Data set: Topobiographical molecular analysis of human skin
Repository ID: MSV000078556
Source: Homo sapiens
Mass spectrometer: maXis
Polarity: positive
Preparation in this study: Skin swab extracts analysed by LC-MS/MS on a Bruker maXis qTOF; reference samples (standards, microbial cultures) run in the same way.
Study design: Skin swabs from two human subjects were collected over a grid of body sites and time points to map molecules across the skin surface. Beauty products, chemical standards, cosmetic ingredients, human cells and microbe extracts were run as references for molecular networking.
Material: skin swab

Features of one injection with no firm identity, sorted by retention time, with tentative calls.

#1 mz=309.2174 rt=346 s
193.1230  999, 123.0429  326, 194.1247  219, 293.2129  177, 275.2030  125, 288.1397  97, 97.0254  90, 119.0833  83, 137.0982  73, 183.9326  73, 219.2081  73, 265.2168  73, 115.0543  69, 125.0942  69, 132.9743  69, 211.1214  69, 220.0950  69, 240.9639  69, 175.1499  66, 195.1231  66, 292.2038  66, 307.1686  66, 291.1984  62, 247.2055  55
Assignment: Tentative composition C17H29N2O3+. This scan alone may not settle the call. Confidence 0.74.
Fragment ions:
115.0543 = C9H7+
119.0833 = C9H11+
123.0429 = C7H7O2+
125.0942 = C8H13O+
193.1230 = C12H17O2+
211.1214 = C14H15N2+ (C3H14O3 lost)
219.2081 = C16H27+ (CH2N2O3 lost)

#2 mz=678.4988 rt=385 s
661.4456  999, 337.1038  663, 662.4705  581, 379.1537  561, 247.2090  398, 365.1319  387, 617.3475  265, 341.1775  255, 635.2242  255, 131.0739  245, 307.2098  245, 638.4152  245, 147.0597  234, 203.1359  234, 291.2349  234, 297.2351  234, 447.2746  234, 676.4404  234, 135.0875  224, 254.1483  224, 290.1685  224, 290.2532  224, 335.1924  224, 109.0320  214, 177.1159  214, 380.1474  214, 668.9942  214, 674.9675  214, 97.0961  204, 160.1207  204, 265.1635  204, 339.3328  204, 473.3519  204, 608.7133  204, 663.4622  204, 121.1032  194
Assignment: Tentative composition C36H73NO8P+. This scan alone may not settle the call.

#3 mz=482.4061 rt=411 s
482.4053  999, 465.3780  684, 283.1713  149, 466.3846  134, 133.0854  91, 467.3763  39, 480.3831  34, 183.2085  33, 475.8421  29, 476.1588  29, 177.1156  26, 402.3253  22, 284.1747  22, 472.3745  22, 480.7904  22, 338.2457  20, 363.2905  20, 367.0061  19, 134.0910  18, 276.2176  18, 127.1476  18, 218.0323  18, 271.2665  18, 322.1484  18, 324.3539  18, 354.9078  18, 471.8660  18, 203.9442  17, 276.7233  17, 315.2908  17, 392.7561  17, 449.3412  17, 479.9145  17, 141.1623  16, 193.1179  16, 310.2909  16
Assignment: Ion C25H56NO7+, likely [M+NH4]+ of C25H52O7; structure open. Confidence 0.85.
Candidates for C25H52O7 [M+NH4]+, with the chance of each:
CCCCCCCCCCCCCOCCOCCOCCOCCOCCOCCO, p=0.33
CC(C)CCCCCCCCCCOCCOCCOCCOCCOCCOCCO, p=0.15
none of these, p=0.52
Fragment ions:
183.2085 = C13H27+
283.1713 = C12H27O7+
465.3780 = C25H53O7+ (NH3 lost)
482.4053 = C25H56NO7+ precursor

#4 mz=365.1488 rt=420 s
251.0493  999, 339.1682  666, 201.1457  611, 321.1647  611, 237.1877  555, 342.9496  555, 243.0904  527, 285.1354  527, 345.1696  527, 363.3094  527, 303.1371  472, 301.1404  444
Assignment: Tentative composition C19H22N2NaO4+. This ion alone may not settle the call.

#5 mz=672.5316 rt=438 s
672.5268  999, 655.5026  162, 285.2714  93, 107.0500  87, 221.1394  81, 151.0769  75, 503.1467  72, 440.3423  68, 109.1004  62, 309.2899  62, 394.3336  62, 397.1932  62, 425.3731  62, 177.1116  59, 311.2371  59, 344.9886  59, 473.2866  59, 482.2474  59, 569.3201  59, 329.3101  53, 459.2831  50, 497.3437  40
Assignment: Tentative composition C34H74NO11+. This scan alone may not settle the call.

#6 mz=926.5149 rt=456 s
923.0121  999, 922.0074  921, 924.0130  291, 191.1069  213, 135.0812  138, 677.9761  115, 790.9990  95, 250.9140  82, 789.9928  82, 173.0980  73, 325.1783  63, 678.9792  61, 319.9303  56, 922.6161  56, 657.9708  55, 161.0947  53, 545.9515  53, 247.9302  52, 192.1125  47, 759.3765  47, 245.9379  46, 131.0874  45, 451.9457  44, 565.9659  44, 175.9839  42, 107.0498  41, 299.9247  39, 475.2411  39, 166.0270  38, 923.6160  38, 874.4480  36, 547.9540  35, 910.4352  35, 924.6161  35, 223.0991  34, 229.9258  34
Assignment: Tentative composition C47H76NO17+. This scan alone may not settle the call. Some main peaks are unassigned, so the spectrum may be mixed.

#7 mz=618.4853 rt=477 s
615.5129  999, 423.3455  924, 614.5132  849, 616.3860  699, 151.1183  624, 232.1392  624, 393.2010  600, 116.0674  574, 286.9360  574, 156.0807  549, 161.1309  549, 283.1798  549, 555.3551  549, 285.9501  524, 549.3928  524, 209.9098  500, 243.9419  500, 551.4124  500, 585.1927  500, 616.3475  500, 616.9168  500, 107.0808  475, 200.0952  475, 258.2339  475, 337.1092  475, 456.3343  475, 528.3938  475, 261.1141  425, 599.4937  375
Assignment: Tentative composition C36H69KNO4+. This ion alone may not settle the call.

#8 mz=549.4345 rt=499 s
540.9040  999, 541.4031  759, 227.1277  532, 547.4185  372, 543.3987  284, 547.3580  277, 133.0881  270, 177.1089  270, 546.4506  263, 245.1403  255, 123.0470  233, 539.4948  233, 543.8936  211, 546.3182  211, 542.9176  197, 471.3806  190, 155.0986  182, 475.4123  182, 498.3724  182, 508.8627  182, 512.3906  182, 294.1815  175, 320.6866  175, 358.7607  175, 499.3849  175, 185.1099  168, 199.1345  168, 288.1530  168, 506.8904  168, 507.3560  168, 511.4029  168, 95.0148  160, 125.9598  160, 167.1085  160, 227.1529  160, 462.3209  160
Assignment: Tentative composition C30H61O8+. This ion alone may not settle the call.
